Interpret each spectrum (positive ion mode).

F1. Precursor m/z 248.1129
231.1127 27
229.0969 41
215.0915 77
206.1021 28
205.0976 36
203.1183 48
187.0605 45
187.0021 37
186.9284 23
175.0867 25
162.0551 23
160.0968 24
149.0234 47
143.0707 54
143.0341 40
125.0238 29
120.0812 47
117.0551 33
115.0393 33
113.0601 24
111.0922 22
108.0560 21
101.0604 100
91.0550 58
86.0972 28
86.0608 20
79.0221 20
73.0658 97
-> Ion C10H18NO6+, likely [M+H]+ of C10H17NO6; structure open. Confidence 0.76. Retention 2.5 min.
Peak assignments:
  206.1021 = C8H16NO5+ (loss of C2H2O)
  187.0605 = C8H11O5+ (loss of C2H7NO)
  162.0551 = C9H8NO2+ (loss of CH10O4)
  160.0968 = C7H14NO3+ (loss of C3H4O3)
  149.0234 = C8H5O3+ (loss of C2H13NO3)
  143.0341 = C6H7O4+ (loss of C4H11NO2)
  125.0238 = C6H5O3+ (loss of C4H13NO3)
  120.0812 = C8H10N+ (loss of C2H8O6)
  117.0551 = C5H9O3+ (loss of C5H9NO3)
  115.0393 = C5H7O3+ (loss of C5H11NO3)
  113.0601 = C6H9O2+ (loss of C4H9NO4)
  101.0604 = C5H9O2+ (loss of C5H9NO4)
  91.0550 = C7H7+ (loss of C3H11NO6)
  86.0972 = C5H12N+ (loss of C5H6O6)
  86.0608 = C4H8NO+ (loss of C6H10O5)
  73.0658 = C4H9O+ (loss of C6H9NO5)

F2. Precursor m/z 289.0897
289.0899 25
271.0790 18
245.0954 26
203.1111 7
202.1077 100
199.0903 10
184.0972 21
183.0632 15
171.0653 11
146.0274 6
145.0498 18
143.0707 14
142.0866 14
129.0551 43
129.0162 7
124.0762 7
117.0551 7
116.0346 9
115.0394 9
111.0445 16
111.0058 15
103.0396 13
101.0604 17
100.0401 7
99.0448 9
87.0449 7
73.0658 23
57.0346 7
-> Small ions: 142.0866 C7H12NO2+, 129.0551 C6H9O3+, 124.0762 C7H10NO+, 117.0551 C5H9O3+, 116.0346 C4H6NO3+, 115.0394 C5H7O3+, 111.0445 C6H7O2+, 103.0396 C4H7O3+, 101.0604 C5H9O2+, 100.0401 C4H6NO2+, 99.0448 C5H7O2+, 87.0449 C4H7O2+. Retention 2.5 min.

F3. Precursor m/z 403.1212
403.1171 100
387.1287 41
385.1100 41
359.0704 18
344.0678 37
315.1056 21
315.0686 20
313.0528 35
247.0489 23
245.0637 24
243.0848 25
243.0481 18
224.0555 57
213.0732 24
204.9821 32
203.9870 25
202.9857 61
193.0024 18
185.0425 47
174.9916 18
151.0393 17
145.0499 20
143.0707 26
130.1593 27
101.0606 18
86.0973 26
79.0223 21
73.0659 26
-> Small ions: 130.1593 C8H20N+, 101.0606 C5H9O2+, 86.0973 C5H12N+. Retention 2.5 min.

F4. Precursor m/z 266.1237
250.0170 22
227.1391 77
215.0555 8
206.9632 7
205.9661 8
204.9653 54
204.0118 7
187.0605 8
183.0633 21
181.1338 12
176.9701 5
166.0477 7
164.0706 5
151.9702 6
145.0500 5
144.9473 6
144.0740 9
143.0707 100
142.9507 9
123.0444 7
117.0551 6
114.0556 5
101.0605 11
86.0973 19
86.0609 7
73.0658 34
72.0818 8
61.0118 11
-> Tentative composition C10H20NO7+. Another ion of the same compound would help confirm this. Some main peaks are unassigned, so the spectrum may be mixed. Retention 2.4 min.

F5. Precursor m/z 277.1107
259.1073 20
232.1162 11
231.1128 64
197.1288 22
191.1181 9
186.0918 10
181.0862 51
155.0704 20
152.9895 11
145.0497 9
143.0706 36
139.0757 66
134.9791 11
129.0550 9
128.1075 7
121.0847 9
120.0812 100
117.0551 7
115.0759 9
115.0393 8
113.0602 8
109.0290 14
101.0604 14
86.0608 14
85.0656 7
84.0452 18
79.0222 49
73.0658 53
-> Small ions: 129.0550 C6H9O3+, 120.0812 C8H10N+, 117.0551 C5H9O3+, 115.0759 C6H11O2+, 115.0393 C5H7O3+, 113.0602 C6H9O2+, 101.0604 C5H9O2+, 86.0608 C4H8NO+, 85.0656 C5H9O+, 84.0452 C4H6NO+. Retention 2.5 min.

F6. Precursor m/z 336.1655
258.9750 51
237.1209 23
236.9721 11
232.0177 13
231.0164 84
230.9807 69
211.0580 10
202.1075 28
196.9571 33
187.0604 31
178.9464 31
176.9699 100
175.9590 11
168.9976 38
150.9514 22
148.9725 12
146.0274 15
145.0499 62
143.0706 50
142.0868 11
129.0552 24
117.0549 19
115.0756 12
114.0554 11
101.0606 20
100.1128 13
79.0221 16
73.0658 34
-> Tentative composition C14H26NO8+. Some main peaks are unassigned, so the spectrum may be mixed. Retention 2.5 min.

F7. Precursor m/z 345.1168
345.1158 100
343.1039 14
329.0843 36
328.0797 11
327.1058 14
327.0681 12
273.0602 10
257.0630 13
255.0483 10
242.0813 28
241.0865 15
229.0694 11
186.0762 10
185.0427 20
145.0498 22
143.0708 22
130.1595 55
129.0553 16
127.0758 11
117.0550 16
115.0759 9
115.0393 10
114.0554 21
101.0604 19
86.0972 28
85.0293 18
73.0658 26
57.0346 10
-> Small ions: 130.1595 C8H20N+, 129.0553 C6H9O3+, 127.0758 C7H11O2+, 117.0550 C5H9O3+, 115.0759 C6H11O2+, 115.0393 C5H7O3+, 114.0554 C5H8NO2+, 101.0604 C5H9O2+, 86.0972 C5H12N+, 85.0293 C4H5O2+. Retention 2.4 min.

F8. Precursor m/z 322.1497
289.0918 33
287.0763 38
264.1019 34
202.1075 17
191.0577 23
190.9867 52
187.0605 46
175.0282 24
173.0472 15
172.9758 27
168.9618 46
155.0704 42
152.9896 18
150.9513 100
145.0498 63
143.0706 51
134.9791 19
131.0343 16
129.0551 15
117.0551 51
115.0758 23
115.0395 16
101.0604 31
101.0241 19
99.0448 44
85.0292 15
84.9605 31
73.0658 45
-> Tentative composition C13H24NO8+. Confidence 0.79. Retention 2.4 min.
Peak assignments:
  202.1075 = C9H16NO4+ (loss of C4H8O4)
  191.0577 = C10H9NO3+•
  187.0605 = C8H11O5+ (loss of C5H13NO3)
  173.0472 = C10H7NO2+•
  155.0704 = C8H11O3+ (loss of C5H13NO5)
  145.0498 = C6H9O4+ (loss of C7H15NO4)
  131.0343 = C5H7O4+ (loss of C8H17NO4)
  129.0551 = C6H9O3+ (loss of C7H15NO5)
  117.0551 = C5H9O3+
  115.0758 = C6H11O2+
  115.0395 = C5H7O3+
  101.0604 = C5H9O2+
  101.0241 = C4H5O3+
  99.0448 = C5H7O2+
  85.0292 = C4H5O2+
  73.0658 = C4H9O+

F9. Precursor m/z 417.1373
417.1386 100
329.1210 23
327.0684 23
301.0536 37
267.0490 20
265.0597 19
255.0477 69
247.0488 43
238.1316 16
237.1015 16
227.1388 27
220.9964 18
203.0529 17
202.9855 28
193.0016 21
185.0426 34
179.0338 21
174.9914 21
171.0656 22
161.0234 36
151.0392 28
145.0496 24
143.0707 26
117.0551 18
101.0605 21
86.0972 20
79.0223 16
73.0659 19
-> Small ions: 117.0551 C5H9O3+, 101.0605 C5H9O2+, 86.0972 C5H12N+. Retention 2.5 min.

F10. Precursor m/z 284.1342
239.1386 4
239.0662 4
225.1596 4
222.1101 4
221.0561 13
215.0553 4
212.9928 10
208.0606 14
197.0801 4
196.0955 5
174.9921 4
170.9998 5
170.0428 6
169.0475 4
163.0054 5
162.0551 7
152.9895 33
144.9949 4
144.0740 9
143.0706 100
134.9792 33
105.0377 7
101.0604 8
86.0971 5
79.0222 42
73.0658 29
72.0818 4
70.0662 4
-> Small ions: 101.0604 C5H9O2+. Retention 2.4 min.

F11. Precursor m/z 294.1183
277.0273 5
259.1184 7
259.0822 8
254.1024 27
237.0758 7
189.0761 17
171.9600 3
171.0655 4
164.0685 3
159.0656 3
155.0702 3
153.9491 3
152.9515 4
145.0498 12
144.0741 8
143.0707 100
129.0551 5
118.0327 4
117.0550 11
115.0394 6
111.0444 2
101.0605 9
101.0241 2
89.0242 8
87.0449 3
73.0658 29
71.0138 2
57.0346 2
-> Ion C11H20NO8+, likely [M+NH4]+ of C11H16O8; structure open. Confidence 0.74. Retention 2.4 min.
Peak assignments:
  259.0822 = C11H15O7+ (loss of H2O + NH3)
  189.0761 = C8H13O5+ (loss of C3H7NO3)
  145.0498 = C6H9O4+ (loss of C5H11NO4)
  129.0551 = C6H9O3+ (loss of C5H11NO5)
  117.0550 = C5H9O3+ (loss of C6H11NO5)
  115.0394 = C5H7O3+ (loss of C6H13NO5)
  101.0605 = C5H9O2+ (loss of C6H11NO6)
  89.0242 = C3H5O3+
  73.0658 = C4H9O+

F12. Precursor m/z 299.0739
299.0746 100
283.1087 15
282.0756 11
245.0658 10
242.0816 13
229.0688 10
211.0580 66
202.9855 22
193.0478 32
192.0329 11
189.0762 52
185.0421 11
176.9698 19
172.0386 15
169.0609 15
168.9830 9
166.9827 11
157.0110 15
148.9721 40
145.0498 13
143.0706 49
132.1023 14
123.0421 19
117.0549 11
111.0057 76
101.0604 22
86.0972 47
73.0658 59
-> Precursor loses C6H8O6 to 123.0421. Small ions: 169.0609 C7H9N2O3+, 117.0549 C5H9O3+, 101.0604 C5H9O2+, 86.0972 C5H12N+. Retention 2.5 min.

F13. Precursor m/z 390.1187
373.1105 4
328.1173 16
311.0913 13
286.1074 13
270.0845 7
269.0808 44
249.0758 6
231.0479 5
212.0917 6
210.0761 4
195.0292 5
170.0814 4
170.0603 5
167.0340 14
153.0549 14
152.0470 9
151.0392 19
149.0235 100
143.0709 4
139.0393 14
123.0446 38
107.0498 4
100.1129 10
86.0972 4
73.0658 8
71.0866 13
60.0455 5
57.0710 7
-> Tentative composition C19H20NO8+. Another ion of the same compound would help confirm this. Confidence 0.79. Retention 2.5 min.
Peak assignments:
  311.0913 = C18H15O5+ (loss of CH5NO3)
  286.1074 = C16H16NO4+ (loss of C3H4O4)
  269.0808 = C16H13O4+ (loss of C3H7NO4)
  249.0758 = C13H13O5+ (loss of C6H7NO3)
  212.0917 = C10H14NO4+ (loss of C9H6O4)
  195.0292 = C9H7O5+ (loss of C10H13NO3)
  170.0814 = C8H12NO3+
  170.0603 = C11H8NO+
  167.0340 = C8H7O4+
  153.0549 = C8H9O3+
  151.0392 = C8H7O3+
  149.0235 = C8H5O3+
  139.0393 = C7H7O3+
  123.0446 = C7H7O2+
  86.0972 = C5H12N+
  73.0658 = C4H9O+
  71.0866 = C5H11+
  60.0455 = C2H6NO+
  57.0710 = C4H9+

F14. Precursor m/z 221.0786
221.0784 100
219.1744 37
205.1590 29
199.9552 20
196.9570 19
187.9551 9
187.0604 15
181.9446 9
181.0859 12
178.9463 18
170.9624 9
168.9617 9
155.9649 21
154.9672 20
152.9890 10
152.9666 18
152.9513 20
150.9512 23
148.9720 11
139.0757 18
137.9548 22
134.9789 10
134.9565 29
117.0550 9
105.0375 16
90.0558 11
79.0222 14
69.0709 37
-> Small ions: 117.0550 C5H9O3+, 90.0558 C3H8NO2+. Retention 2.5 min.

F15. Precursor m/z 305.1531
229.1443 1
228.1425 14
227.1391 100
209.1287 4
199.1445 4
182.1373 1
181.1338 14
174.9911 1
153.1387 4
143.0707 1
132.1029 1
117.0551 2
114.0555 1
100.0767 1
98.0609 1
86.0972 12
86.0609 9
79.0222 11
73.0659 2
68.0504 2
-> Formula candidates: C13H25N2O4S+ (89% of fragment height). Small ions: 86.0972 C5H12N+, 86.0609 C4H8NO+. Retention 2.4 min.

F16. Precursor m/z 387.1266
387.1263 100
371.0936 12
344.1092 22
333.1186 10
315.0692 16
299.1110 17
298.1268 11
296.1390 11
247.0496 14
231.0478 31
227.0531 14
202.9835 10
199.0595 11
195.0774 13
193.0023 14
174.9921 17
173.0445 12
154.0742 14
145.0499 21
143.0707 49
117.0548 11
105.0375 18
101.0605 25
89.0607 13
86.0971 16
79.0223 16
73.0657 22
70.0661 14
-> Small ions: 117.0548 C5H9O3+, 101.0605 C5H9O2+, 89.0607 C4H9O2+, 86.0971 C5H12N+, 73.0657 C4H9O+. Retention 2.5 min.

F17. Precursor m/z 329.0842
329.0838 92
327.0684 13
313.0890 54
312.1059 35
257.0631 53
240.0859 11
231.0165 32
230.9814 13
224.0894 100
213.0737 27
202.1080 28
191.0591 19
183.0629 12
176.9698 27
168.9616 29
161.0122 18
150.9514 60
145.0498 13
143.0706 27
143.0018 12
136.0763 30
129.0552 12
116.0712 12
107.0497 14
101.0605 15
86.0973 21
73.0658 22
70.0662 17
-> Small ions: 129.0552 C6H9O3+, 116.0712 C5H10NO2+, 107.0497 C7H7O+, 101.0605 C5H9O2+, 86.0973 C5H12N+. Retention 2.4 min.

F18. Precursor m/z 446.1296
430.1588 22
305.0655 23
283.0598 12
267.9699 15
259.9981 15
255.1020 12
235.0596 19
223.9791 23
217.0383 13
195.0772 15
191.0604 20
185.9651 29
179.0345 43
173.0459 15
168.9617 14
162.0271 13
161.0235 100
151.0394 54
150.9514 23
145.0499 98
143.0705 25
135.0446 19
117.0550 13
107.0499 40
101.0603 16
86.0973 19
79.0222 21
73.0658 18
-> Small ions: 117.0550 C5H9O3+, 107.0499 C7H7O+, 101.0603 C5H9O2+, 86.0973 C5H12N+. Retention 2.5 min.

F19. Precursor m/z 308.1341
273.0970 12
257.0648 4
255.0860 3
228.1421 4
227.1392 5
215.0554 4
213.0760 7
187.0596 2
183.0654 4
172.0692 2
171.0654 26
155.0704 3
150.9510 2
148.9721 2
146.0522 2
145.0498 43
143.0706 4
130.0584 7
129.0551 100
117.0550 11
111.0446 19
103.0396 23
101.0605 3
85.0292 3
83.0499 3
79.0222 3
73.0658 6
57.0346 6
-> Ion C12H22NO8+, likely [M+NH4]+ of C12H18O8; structure open. Confidence 0.74. Retention 2.5 min.
Peak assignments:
  273.0970 = C12H17O7+ (loss of H2O + NH3)
  213.0760 = C10H13O5+ (loss of C2H9NO3)
  171.0654 = C8H11O4+ (loss of C4H11NO4)
  145.0498 = C6H9O4+ (loss of C6H13NO4)
  129.0551 = C6H9O3+ (loss of C6H13NO5)
  117.0550 = C5H9O3+ (loss of C7H13NO5)
  111.0446 = C6H7O2+ (loss of C6H15NO6)
  103.0396 = C4H7O3+
  73.0658 = C4H9O+
  57.0346 = C3H5O+

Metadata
Organism: Fusarium fujikuroi
Acquired on: Q Exactive
Treatment: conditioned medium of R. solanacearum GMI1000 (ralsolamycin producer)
Medium: high-nitrogen ICI medium (60 mM NH4NO3)
Material: culture extract
Title: Fusarium
